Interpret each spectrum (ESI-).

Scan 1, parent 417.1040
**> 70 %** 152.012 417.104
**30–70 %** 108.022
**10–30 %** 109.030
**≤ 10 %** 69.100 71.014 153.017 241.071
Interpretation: Tentatively O=C(O)c1cc(OC2OCC(O)C(O)C2OC2OCC(O)(CO)C2O)ccc1O or a related isomer (C17H22O12, [M-H]-). Class: Organooxygen compounds. CE 27.5.
Assigned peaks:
  417.104 = C17H21O12- (precursor)
  152.012 = C7H4O4-•
  109.030 = C6H5O2-
  108.022 = C6H4O2-•
Candidates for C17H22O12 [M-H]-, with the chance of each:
  O=C(O)c1cc(OC2OCC(O)C(O)C2OC2OCC(O)(CO)C2O)ccc1O: 0.30
  not listed: 0.70

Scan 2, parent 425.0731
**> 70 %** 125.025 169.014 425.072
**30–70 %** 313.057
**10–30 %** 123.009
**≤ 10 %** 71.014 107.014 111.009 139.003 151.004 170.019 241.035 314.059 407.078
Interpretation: Tentatively O=C(OCC1OC(Oc2ccc(=O)oc2)C(O)C(O)C1O)c1cc(O)c(O)c(O)c1 or a related isomer (C18H18O12, [M-H]-). CE 27.5.
Assigned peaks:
  425.072 = C18H17O12- (precursor)
  313.057 = C13H13O9-
  169.014 = C7H5O5-
  125.025 = C6H5O3-
  111.009 = C5H3O3-
  71.014 = C3H3O2-
Candidates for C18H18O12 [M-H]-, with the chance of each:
  O=C(OCC1OC(Oc2coccc2=O)C(O)C(O)C1O)c1cc(O)c(O)c(O)c1: 0.22
  O=C(OCC1OC(Oc2ccc(=O)oc2)C(O)C(O)C1O)c1cc(O)c(O)c(O)c1: 0.15
  not listed: 0.63

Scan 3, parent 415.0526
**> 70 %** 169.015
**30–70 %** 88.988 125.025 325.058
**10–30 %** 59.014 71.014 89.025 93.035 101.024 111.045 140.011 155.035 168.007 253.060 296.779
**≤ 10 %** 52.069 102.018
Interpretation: Formula candidates: C16H15O13-, score 0.89. If right, neutral C16H16O13, [M-H]-. Under C16H15O13-: fragments: 325.058 C14H13O9-, 169.015 C7H5O5-, 155.035 C7H7O4-, 125.025 C6H5O3-, 111.045 C6H7O2-, 101.024 C4H5O3-, 93.035 C6H5O-, 89.025 C3H5O3-, 88.988 C2HO4-, 71.014 C3H3O2-, 59.014 C2H3O2-. CE 27.5.

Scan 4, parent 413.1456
**> 70 %** 59.014 121.030
**30–70 %** 135.045 413.146
**10–30 %** 129.056
**≤ 10 %** 71.014 163.040 167.035 223.061
Interpretation: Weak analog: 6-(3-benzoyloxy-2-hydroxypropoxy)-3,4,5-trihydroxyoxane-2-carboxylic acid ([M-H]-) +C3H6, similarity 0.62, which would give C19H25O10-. Small ions: 129.056 C6H9O3-, 71.014 C3H3O2-, 59.014 C2H3O2-. CE 27.5.

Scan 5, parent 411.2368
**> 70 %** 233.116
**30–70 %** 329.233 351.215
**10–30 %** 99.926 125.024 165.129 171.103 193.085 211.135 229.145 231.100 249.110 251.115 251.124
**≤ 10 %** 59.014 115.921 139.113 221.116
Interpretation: Losses from the precursor: C2H4O2 to 351.215. Small ions: 171.103 C9H15O3-, 165.129 C11H17O-, 139.113 C9H15O-, 125.024 C6H5O3-, 59.014 C2H3O2-. CE 27.5.

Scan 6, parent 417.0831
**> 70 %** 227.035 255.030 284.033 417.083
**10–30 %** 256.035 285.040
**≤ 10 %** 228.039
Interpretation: Likely Juglanin, O=c1c(OC2OC(CO)C(O)C2O)c(-c2ccc(O)cc2)oc2cc(O)cc(O)c12 or a close isomer (C20H18O10, [M-H]-). Class: Flavonoids. CE 27.5.
Assigned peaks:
  417.083 = C20H17O10- (precursor)
  284.033 = C15H8O6-•
  227.035 = C13H7O4-
Candidates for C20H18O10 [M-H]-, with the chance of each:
  Juglanin, O=c1c(OC2OC(CO)C(O)C2O)c(-c2ccc(O)cc2)oc2cc(O)cc(O)c12: 0.20
  Kaempferol-3-O-arabinoside, O=c1c(OC2OCC(O)C(O)C2O)c(-c2ccc(O)cc2)oc2cc(O)cc(O)c12: 0.14
  not listed: 0.66

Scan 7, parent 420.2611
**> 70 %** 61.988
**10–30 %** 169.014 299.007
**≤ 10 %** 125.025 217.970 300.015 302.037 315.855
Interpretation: Formula candidates: C20H38NO8-, score 0.63. Under C20H38NO8-: main product ions: 169.014 C7H5O5-, 125.025 C6H5O3-. CE 27.5.

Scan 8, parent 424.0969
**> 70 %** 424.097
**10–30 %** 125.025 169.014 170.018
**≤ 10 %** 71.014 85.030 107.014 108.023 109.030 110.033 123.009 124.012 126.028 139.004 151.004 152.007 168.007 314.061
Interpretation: Small ions: 125.025 C6H5O3-, 85.030 C4H5O2-, 71.014 C3H3O2-. CE 27.5.

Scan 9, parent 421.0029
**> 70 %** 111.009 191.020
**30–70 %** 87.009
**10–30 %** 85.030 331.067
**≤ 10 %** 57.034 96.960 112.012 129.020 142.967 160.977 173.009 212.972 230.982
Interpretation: Small ions: 111.009 C5H3O3-, 87.009 C3H3O3-, 85.030 C4H5O2-. CE 27.5.

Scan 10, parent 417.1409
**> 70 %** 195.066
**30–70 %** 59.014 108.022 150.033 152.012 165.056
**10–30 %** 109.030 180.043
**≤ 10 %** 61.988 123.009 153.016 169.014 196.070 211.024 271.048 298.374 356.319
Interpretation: Best ion formula, uncertain: C18H25O11-. CE 27.5.
Assigned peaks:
  195.066 = C10H11O4-
  180.043 = C9H8O4-•
  165.056 = C9H9O3-
  152.012 = C7H4O4-•
  150.033 = C8H6O3-•
  109.030 = C6H5O2-
  108.022 = C6H4O2-•
  59.014 = C2H3O2-
Candidates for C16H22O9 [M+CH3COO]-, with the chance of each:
  COc1cc(C(=O)CCO)ccc1OC1OC(CO)C(O)C(O)C1O: 0.30
  not listed: 0.70

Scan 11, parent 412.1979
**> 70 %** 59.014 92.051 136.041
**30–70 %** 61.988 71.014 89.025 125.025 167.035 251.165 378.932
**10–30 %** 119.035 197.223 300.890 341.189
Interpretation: Best ion formula, uncertain: C20H30NO8-. CE 27.5.
Assigned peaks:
  251.165 = C15H23O3-
  167.035 = C8H7O4-
  136.041 = C7H6NO2-
  125.025 = C6H5O3-
  119.035 = C4H7O4-
  92.051 = C6H6N-
  89.025 = C3H5O3-
  71.014 = C3H3O2-
  59.014 = C2H3O2-

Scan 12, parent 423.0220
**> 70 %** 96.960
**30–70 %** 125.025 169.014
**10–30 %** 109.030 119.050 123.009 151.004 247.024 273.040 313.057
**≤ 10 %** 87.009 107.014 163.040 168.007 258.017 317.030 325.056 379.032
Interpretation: Formula candidates: C18H15O8S2-, score 0.39. Small ions: 125.025 C6H5O3-, 109.030 C6H5O2-, 87.009 C3H3O3-. CE 27.5.

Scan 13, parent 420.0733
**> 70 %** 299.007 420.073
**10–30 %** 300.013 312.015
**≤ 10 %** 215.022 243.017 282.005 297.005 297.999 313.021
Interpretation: Formula candidates: C20H16F2NO5S-, score 0.87. If right, neutral C20H17F2NO5S, [M-H]-. Under C20H16F2NO5S-: main product ions: 312.015 C13H8F2NO4S-, 297.005 C13H7F2O4S-, 282.005 C12H6F2NO3S-. CE 27.5.

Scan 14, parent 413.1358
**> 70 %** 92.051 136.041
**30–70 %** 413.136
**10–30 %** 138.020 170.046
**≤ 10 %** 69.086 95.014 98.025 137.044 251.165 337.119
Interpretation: Best ion formula, uncertain: C21H21N2O7-. CE 27.5.
Assigned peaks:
  413.136 = C21H21N2O7- (precursor)
  337.119 = C19H17N2O4- loss of C2H4O3
  170.046 = C7H8NO4-
  138.020 = C6H4NO3-
  136.041 = C7H6NO2-
  98.025 = C4H4NO2-
  95.014 = C5H3O2-
  92.051 = C6H6N-

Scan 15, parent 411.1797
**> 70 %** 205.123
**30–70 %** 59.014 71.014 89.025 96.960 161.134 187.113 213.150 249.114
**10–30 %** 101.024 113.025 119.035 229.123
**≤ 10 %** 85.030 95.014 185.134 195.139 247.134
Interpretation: Small ions: 161.134 C12H17-, 119.035 C4H7O4-, 113.025 C5H5O3-, 101.024 C4H5O3-, 95.014 C5H3O2-, 89.025 C3H5O3-, 85.030 C4H5O2-, 71.014 C3H3O2-, 59.014 C2H3O2-. Possible markers: 113.025 (hexuronic acid or hexose fragment), 89.025 (lactate). CE 27.5.

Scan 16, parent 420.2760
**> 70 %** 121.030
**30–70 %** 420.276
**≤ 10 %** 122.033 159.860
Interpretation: Best ion formula, uncertain: C24H38NO5-. CE 27.5.
Assigned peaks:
  420.276 = C24H38NO5- (precursor)
  121.030 = C7H5O2-

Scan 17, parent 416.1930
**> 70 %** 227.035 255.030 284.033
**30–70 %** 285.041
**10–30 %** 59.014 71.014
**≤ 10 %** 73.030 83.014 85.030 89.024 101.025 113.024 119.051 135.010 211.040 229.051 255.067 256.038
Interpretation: Small ions: 101.025 C4H5O3-, 71.014 C3H3O2-, 59.014 C2H3O2-. CE 27.5.

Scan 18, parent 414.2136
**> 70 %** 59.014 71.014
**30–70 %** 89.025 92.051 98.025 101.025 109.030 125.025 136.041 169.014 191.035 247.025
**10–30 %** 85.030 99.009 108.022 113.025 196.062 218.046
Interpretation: Best ion formula, uncertain: C20H32NO8-. CE 27.5.
Assigned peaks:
  218.046 = C11H8NO4-
  196.062 = C9H10NO4-
  191.035 = C10H7O4-
  169.014 = C7H5O5-
  136.041 = C7H6NO2-
  125.025 = C6H5O3-
  113.025 = C5H5O3-
  109.030 = C6H5O2-
  108.022 = C6H4O2-•
  101.025 = C4H5O3-
  99.009 = C4H3O3-
  98.025 = C4H4NO2-
  92.051 = C6H6N-
  89.025 = C3H5O3-
  85.030 = C4H5O2-
  71.014 = C3H3O2-
  59.014 = C2H3O2-

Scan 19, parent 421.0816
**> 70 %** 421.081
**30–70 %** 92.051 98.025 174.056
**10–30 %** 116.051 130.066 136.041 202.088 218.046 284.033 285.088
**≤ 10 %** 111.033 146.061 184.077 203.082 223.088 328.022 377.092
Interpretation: Formula candidates: C18H18N2O8P-, score 0.29. Losses from the precursor: CO2 to 377.092. Small ions: 130.066 C9H8N-, 116.051 C8H6N-, 98.025 C4H4NO2-, 92.051 C6H6N-. CE 27.5.

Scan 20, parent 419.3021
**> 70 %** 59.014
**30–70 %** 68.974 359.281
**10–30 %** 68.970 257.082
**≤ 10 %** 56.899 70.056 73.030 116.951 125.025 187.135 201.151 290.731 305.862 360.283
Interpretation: Best ion formula, uncertain: C22H43O7-. CE 27.5.
Assigned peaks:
  359.281 = C20H39O5- loss of C2H4O2
  187.135 = C10H19O3-
  125.025 = C6H5O3-
  73.030 = C3H5O2-
  59.014 = C2H3O2-

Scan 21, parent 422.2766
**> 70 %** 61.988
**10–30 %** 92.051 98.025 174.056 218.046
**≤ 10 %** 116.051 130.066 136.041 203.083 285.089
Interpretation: Formula candidates: C20H40NO8-, score 0.77. Under C20H40NO8-: fragments: 174.056 C10H8NO2-, 136.041 C7H6NO2-, 130.066 C9H8N-, 116.051 C8H6N-, 98.025 C4H4NO2-, 92.051 C6H6N-. CE 27.5.

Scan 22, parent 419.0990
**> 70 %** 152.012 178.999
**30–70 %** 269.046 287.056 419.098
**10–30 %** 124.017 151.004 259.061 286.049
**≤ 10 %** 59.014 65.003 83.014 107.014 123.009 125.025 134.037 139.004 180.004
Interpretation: Tentatively Tetrahydoxy-flavanone pentoside, O=C1c2c(O)cc(O)cc2OC(c2ccc(O)cc2)C1OC1OCC(O)C(O)C1O or a related isomer (C20H20O10, [M-H]-). Class: Flavonoids. CE 27.5.
Assigned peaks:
  419.098 = C20H19O10- (precursor)
  287.056 = C15H11O6-
  286.049 = C15H10O6-•
  269.046 = C15H9O5-
  259.061 = C14H11O5-
  152.012 = C7H4O4-•
  125.025 = C6H5O3-
  124.017 = C6H4O3-•
  83.014 = C4H3O2-
  65.003 = C4HO-

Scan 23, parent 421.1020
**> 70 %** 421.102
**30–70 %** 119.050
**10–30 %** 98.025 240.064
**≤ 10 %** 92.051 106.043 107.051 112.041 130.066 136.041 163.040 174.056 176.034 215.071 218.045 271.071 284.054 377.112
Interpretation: Best ion formula, uncertain: C20H16F3N2O5-. CE 27.5.
Assigned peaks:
  421.102 = C20H16F3N2O5- (precursor)
  377.112 = C19H16F3N2O3- loss of CO2
  271.071 = C12H10F3N2O2-
  218.045 = C11H8NO4-
  215.071 = C13H11O3-
  176.034 = C7H5F3NO-
  174.056 = C10H8NO2-
  163.040 = C9H7O3-
  130.066 = C9H8N-
  119.050 = C8H7O-
  112.041 = C5H6NO2-
  106.043 = C7H6O-•
  98.025 = C4H4NO2-
  92.051 = C6H6N-
Candidates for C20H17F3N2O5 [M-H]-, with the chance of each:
  COc1ccc(CC2OC(=O)NC2=O)cc1C(=O)NCc1ccc(C(F)(F)F)cc1: 0.14
  O=C1NC(C(=O)O)Cc2cccc(c2)OCC=CCOc2cc(C(F)(F)F)c1cn2: 0.11
  not listed: 0.75

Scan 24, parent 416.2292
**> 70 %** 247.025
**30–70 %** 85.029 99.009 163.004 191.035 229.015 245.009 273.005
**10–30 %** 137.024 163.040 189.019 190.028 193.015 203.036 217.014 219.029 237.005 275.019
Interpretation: Small ions: 99.009 C4H3O3-, 85.029 C4H5O2-. CE 27.5.

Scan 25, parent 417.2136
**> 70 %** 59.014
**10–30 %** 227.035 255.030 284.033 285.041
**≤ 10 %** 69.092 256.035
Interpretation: Formula candidates: C20H33O9-, score 0.52. Under C20H33O9-: peaks explained: 227.035 C13H7O4-, 59.014 C2H3O2-. CE 27.5.

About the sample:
Source given for the study: Persicaria chinensis
Acquired on: Q Exactive
Project: Reference metabolome of Persicaria chinensis, several tissues, redundant spectra removed
